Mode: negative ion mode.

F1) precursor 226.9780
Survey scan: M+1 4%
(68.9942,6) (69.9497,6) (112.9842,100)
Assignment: Likely inorganic or metal-containing ion. A better scan would help confirm this. Retention 1039 s. Collision energy 21.5.

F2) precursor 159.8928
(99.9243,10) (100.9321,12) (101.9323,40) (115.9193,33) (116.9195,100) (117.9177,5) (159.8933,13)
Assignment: Likely inorganic or metal-containing ion. The spectrum may be mixed. Retention 1040 s. Collision energy 21.5.

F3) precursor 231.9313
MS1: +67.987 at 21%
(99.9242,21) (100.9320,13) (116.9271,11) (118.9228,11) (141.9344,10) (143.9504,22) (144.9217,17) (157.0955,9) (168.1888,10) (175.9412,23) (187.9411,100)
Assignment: Likely inorganic or metal-containing ion. Retention 1046 s. Collision energy 21.5.

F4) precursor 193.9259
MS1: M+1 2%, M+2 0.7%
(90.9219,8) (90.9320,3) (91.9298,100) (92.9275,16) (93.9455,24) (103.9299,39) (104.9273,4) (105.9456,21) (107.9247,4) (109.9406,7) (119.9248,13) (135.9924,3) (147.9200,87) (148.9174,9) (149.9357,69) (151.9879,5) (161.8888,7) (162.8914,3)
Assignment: Likely inorganic or metal-containing ion. Retention 1048 s. Collision energy 21.5.

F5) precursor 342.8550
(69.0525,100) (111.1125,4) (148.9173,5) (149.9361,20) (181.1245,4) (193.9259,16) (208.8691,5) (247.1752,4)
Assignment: Likely inorganic or metal-containing ion. A better scan would help confirm this. Retention 1043 s. Collision energy 21.5.

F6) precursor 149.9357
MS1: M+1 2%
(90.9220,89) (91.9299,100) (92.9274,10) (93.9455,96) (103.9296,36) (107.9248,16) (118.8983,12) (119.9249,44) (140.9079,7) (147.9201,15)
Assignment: Likely inorganic or metal-containing ion. Retention 1044 s. Collision energy 21.5.

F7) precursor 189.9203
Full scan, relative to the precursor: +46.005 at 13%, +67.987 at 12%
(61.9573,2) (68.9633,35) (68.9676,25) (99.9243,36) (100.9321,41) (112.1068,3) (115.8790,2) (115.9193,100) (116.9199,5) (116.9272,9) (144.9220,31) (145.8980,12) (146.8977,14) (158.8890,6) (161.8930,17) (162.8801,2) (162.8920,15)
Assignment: Likely inorganic or metal-containing ion. Retention 1040 s. Collision energy 21.5.

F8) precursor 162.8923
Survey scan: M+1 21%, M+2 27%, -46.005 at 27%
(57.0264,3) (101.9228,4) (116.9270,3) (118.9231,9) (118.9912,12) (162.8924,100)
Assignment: Likely inorganic or metal-containing ion. A better scan would help confirm this. Retention 1039 s. Collision energy 21.5.

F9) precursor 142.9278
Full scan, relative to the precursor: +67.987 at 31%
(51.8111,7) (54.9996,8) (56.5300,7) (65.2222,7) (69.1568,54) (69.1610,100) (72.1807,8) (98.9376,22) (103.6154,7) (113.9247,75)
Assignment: Likely inorganic or metal-containing ion. A better scan would help confirm this. Retention 1041 s. Collision energy 21.5.

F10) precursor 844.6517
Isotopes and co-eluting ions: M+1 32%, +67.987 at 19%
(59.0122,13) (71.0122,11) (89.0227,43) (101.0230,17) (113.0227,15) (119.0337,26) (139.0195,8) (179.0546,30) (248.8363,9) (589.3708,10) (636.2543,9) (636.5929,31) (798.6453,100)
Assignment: The ion is C47H90NO11-. Retention 1048 s. Collision energy 21.5.

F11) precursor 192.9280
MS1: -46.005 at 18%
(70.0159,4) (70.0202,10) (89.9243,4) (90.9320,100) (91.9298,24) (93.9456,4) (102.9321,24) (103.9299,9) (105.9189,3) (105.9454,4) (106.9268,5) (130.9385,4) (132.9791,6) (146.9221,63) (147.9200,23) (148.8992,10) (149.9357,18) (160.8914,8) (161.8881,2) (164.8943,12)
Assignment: Likely inorganic or metal-containing ion. Retention 1037 s. Collision energy 21.5.

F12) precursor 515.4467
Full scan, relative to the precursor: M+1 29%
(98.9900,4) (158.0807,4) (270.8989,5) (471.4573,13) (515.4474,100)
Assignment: Tentative composition C34H59O3-. A better scan would help confirm this. Retention 1043 s. Collision energy 21.5.

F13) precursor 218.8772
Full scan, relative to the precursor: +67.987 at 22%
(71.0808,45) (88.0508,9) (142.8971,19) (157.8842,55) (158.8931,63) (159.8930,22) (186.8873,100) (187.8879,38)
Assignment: Likely inorganic or metal-containing ion. Retention 1037 s. Collision energy 21.5.

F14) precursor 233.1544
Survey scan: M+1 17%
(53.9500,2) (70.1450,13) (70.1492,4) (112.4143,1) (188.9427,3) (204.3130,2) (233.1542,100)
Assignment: Likely inorganic or metal-containing ion. A better scan would help confirm this. Retention 1046 s. Collision energy 21.5.

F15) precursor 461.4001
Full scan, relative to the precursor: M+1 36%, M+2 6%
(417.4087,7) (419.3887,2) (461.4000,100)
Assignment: Likely formula C30H54O3 ([M-H]-, ion C30H53O3-). Retention 1042 s. Collision energy 21.5.

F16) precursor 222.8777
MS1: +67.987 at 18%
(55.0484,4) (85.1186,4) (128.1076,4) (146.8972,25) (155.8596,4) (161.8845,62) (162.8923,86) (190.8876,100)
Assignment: Likely inorganic or metal-containing ion. Retention 1040 s. Collision energy 21.5.

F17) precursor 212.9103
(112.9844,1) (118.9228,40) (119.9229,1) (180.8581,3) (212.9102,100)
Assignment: Likely inorganic or metal-containing ion. Retention 1038 s. Collision energy 21.5.

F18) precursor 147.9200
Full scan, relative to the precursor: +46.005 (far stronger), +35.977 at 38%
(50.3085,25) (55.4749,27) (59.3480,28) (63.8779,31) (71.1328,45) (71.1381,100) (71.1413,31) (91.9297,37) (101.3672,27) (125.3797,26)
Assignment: Likely inorganic or metal-containing ion. A better scan would help confirm this. Retention 1041 s. Collision energy 21.5.

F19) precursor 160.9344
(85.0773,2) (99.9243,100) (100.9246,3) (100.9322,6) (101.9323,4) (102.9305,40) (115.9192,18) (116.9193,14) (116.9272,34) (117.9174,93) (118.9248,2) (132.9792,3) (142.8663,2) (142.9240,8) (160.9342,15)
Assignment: Likely inorganic or metal-containing ion. The spectrum may be mixed. Retention 1037 s. Collision energy 21.5.

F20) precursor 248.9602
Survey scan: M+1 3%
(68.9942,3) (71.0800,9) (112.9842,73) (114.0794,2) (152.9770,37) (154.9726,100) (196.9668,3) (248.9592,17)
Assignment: Likely inorganic or metal-containing ion. Retention 1048 s. Collision energy 21.5.

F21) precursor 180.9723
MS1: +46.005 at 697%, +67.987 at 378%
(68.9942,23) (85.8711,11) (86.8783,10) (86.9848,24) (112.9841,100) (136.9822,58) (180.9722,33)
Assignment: Likely inorganic or metal-containing ion. Retention 1047 s. Collision energy 21.5.

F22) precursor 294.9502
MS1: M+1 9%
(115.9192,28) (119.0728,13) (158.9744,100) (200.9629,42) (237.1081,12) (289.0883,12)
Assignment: Likely inorganic or metal-containing ion. Retention 1050 s. Collision energy 21.5.

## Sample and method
Source: Solanum lycopersicum
MS platform: Thermo Q Exactive Plus Orbitrap
Material: roots
Method: C30 reversed phase, negative mode
Strain: Moneymaker
Treatment: hypoxia (48 h waterlogging)
Extract: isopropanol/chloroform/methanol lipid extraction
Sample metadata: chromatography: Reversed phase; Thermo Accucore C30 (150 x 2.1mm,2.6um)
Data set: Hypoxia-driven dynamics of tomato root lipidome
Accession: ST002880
